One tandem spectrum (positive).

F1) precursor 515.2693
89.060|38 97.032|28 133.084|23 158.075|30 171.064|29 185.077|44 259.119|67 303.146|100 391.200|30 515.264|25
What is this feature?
Low-mass fragments fit 89.060 C4H9O2+. Possible markers: 89.060 (polyethylene glycol unit). It comes off at 153 s.

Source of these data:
Organism or sample type: Homo sapiens
Instrument: maXis
Method: C18 reverse phase, ESI positive, maXis
Clinical group: healthy
Material: facial skin swab
Extract: ethanol-water 1:1
Data set: Shiseido skin samples
